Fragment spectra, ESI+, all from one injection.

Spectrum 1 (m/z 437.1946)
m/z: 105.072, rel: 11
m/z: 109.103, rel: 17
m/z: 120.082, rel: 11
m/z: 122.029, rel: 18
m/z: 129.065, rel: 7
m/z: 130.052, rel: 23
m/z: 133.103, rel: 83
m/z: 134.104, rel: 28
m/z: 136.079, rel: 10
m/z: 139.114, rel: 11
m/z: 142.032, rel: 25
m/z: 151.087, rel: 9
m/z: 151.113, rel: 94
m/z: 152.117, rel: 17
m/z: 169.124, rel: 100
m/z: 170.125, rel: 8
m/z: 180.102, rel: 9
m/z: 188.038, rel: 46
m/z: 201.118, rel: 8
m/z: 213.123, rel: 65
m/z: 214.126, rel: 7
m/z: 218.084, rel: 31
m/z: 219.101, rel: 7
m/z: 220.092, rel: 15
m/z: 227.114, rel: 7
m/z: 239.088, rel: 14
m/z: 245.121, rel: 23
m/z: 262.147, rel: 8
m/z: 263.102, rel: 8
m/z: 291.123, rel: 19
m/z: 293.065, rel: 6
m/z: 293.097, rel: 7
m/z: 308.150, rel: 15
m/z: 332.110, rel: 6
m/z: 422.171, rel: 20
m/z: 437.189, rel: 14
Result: Fragment formulas: 213.123 C10H17N2O3+, 188.038 C7H10NO3S+, 169.124 C10H17O2+, 151.113 C10H15O+. Tentative composition C18H33N2O8S+. Confidence 0.80. Elutes at 2.9 min.

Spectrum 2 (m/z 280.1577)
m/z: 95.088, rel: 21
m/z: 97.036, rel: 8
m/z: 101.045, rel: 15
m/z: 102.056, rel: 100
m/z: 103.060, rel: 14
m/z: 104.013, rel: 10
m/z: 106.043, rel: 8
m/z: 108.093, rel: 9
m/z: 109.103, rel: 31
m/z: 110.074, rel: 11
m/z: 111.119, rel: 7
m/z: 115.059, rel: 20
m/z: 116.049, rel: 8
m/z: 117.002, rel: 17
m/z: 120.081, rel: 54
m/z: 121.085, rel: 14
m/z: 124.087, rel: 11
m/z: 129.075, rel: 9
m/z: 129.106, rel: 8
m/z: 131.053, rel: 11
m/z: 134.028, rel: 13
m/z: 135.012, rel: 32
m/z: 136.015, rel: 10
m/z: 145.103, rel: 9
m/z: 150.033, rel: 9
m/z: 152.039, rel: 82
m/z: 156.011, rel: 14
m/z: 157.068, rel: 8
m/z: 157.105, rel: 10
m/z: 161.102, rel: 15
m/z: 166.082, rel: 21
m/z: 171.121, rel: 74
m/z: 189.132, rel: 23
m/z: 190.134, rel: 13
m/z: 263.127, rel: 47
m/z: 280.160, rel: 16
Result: Ranked ion formulas (unconfirmed): C12H26NO4S+, score 0.65. Top candidate: [M+H]+ of C12H25NO4S. Assuming C12H26NO4S+: fragments: 171.121 C10H19S+, 152.039 C4H10NO3S+, 120.081 C8H10N+, 102.056 C4H8NO2+. Elutes at 2.8 min.

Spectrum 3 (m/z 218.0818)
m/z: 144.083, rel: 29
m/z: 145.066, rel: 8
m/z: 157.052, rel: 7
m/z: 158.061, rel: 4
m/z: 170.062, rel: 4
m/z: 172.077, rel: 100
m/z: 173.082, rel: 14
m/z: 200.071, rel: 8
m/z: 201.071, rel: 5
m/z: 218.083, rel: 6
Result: Mass differences fit CH2O2 to 172.077, C2H2O3 to 144.083. Ranked ion formulas (unconfirmed): C12H12NO3+, score 0.94. Top candidate: [M+H]+ of C12H11NO3. Assuming C12H12NO3+: peaks explained: 172.077 C11H10NO+, 145.066 C10H9O+. Elutes at 3.3 min.

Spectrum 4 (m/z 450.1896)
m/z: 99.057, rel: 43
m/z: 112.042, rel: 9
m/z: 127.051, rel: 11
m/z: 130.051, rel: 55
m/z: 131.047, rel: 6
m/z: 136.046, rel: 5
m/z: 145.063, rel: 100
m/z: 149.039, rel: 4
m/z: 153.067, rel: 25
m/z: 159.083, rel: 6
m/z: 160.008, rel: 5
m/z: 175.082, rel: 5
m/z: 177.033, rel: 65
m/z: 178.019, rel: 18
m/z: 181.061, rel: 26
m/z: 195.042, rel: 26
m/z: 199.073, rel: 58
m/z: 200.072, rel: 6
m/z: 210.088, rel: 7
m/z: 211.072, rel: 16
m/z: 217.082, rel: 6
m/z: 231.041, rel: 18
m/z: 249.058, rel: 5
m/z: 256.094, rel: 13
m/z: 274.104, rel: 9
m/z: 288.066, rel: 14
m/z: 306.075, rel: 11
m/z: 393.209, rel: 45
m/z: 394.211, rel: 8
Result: Fragment formulas: 199.073 C8H11N2O4+, 195.042 C8H7N2O4+, 181.061 C8H9N2O3+, 130.051 C5H8NO3+. Likely formula C18H31N3O8S ([M+H]+, ion C18H32N3O8S+). Class: Carboxylic acids and derivatives. Confidence 0.98. Elutes at 2.8 min.

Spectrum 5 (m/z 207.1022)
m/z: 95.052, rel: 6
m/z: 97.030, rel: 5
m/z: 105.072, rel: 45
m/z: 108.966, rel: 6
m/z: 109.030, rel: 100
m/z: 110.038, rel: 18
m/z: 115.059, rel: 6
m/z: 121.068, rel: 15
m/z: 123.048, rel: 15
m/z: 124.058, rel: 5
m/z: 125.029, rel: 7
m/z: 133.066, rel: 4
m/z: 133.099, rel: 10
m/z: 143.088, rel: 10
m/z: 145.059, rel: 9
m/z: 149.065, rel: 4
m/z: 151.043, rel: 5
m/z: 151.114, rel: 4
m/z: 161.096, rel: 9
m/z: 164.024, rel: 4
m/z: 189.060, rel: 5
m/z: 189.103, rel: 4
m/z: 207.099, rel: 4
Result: The ion is C12H15O3+. This scan alone may not settle the call. Some main peaks are unassigned, so the spectrum may be mixed. Elutes at 4.1 min.

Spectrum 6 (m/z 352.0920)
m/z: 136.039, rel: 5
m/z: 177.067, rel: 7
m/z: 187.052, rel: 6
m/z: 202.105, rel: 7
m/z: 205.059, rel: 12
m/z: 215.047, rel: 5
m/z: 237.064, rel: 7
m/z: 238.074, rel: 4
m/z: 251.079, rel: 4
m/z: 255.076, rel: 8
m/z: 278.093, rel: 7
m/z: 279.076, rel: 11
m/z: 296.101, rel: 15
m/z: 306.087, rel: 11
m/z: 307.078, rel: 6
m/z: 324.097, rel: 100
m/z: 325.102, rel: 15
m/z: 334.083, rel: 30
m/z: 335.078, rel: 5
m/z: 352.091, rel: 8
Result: Mass differences fit H2O to 334.083, CO to 324.097, CH2O2 to 306.087. Assigned ions: 334.083 C18H12N3O4+, 324.097 C17H14N3O4+. Likely formula C18H13N3O5 ([M+H]+, ion C18H14N3O5+). Confidence 0.88. Elutes at 3.0 min.

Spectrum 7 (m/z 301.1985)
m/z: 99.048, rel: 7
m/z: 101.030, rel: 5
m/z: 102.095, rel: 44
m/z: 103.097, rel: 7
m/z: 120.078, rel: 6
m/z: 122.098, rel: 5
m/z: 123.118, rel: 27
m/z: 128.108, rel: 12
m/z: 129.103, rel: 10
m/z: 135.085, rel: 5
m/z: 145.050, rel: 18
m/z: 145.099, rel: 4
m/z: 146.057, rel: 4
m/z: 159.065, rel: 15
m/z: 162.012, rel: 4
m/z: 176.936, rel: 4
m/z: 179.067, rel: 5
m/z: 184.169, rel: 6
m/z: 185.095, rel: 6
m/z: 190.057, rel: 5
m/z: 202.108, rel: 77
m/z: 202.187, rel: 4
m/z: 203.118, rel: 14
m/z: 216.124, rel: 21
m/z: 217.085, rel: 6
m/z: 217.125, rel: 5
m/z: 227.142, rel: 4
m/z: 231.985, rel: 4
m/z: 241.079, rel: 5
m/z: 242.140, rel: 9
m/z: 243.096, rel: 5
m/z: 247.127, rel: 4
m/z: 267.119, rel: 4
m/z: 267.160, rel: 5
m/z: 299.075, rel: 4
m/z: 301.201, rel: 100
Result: Small ions: 123.118 C9H15+. Elutes at 3.1 min.

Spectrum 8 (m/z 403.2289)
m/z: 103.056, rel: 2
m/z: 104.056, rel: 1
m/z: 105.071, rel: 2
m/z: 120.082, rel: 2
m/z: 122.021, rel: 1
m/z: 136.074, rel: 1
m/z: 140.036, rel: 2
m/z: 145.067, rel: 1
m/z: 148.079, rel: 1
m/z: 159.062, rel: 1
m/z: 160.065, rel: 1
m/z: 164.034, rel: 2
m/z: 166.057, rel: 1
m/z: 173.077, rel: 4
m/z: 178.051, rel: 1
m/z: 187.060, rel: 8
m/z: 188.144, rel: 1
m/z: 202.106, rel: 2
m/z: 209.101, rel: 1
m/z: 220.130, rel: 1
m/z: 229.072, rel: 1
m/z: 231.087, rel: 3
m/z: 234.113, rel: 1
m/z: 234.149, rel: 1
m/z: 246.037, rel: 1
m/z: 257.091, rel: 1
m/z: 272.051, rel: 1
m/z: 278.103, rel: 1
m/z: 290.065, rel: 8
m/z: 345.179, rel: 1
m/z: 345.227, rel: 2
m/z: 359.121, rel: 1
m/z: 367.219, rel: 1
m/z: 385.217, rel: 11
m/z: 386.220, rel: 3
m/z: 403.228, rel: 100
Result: Small ions: 120.082 C8H10N+, 105.071 C8H9+. Possible markers: 120.082 (phenylalanine immonium). Elutes at 3.2 min.

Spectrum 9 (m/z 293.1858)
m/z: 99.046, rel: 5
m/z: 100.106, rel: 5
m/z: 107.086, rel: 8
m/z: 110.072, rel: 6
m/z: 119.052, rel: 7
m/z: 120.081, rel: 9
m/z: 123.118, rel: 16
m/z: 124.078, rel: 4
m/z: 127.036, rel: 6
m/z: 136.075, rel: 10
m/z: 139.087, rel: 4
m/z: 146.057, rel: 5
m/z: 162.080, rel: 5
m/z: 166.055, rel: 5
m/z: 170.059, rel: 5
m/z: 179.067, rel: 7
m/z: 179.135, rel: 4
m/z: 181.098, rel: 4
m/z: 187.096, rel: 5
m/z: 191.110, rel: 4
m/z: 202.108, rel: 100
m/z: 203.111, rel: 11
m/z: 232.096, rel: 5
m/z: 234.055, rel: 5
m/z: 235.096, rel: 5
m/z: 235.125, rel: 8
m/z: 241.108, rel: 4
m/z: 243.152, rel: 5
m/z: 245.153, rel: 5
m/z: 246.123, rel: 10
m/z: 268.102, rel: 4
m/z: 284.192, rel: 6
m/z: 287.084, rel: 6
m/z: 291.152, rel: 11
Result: Main product ions: 136.075 C8H10NO+, 123.118 C9H15+, 120.081 C8H10N+, 107.086 C8H11+. Tentative composition C16H25N2O3+. Elutes at 2.5 min.

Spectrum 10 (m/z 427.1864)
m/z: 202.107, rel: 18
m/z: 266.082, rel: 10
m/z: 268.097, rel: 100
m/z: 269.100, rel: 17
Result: Peaks explained: 268.097 C16H14NO3+, 266.082 C16H12NO3+, 202.107 C9H16NO4+. Tentative composition C23H27N2O6+. Confidence 0.68. Elutes at 4.0 min.

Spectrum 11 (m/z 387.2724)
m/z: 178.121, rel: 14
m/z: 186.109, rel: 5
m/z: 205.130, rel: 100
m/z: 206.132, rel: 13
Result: Assigned ions: 205.130 C10H18N2NaO+, 178.121 C9H17NNaO+. Tentative composition C20H36N4NaO2+. Confidence 0.78. Elutes at 3.5 min.

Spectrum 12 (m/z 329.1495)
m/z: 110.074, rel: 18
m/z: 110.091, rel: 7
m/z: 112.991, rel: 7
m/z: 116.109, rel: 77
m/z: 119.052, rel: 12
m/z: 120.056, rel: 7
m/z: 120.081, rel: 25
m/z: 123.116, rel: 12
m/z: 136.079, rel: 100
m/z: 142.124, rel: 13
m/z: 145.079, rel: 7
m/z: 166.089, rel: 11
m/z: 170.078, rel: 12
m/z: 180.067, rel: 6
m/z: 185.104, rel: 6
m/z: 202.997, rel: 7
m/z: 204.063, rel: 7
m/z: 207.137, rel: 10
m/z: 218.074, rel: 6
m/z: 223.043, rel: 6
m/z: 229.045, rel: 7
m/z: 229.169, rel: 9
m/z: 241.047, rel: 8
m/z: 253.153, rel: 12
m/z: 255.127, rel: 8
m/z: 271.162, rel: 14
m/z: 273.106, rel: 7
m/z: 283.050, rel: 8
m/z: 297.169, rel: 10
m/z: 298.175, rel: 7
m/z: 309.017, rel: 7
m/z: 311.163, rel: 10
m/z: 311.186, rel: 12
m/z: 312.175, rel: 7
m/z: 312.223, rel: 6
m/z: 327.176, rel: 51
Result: Peaks explained: 229.169 C15H21N2+, 142.124 C8H16NO+, 120.081 C8H10N+. Tentative composition C18H21N2O4+. Some main peaks are unassigned, so the spectrum may be mixed. Elutes at 2.6 min.

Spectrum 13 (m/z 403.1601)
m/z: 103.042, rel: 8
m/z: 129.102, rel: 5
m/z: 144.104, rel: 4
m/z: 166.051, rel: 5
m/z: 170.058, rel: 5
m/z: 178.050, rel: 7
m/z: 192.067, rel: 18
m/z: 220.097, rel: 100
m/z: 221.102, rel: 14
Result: Ranked ion formulas (unconfirmed): C19H23N4O6+, score 0.17. Elutes at 2.7 min.

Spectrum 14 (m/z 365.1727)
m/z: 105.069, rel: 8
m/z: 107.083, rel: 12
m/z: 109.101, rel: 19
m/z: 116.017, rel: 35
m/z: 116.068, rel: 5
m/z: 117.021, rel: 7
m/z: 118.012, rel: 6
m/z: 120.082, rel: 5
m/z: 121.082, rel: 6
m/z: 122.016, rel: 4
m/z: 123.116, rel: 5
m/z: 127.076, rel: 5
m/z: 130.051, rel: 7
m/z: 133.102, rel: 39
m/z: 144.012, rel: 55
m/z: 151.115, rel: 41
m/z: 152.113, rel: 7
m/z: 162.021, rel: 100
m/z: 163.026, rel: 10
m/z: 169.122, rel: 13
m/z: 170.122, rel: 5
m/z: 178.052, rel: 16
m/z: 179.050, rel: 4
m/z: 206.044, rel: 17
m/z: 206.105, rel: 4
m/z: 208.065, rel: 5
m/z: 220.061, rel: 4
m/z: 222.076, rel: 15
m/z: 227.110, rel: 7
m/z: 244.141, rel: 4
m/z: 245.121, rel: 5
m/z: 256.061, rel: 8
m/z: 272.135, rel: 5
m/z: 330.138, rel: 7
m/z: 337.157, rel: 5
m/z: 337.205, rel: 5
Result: Fragments: 144.012 C5H6NO2S+, 133.102 C10H13+. Tentative composition C15H29N2O6S+. Elutes at 2.8 min.

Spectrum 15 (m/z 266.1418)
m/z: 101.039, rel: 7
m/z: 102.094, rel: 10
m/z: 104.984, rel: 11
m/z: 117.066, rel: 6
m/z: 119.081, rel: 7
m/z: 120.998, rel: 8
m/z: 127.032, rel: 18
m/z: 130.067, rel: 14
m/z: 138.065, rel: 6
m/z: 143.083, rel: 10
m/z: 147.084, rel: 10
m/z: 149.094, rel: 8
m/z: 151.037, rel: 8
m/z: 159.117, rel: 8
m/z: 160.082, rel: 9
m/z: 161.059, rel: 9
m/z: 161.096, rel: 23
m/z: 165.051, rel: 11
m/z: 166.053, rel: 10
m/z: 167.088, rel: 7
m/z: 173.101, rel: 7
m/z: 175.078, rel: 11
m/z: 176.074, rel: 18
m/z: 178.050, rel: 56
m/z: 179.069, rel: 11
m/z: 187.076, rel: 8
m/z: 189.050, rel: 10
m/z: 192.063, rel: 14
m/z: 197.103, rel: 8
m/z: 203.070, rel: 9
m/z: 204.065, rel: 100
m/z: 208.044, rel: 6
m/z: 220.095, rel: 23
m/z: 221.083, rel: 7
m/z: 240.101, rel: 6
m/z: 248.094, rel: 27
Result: Small ions: 159.117 C12H15+, 101.039 C8H5+. Elutes at 2.6 min.

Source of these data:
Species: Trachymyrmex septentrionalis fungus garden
Instrument: maXis
Material: fungus garden
Extract: dichloromethane:methanol 2:1
Method: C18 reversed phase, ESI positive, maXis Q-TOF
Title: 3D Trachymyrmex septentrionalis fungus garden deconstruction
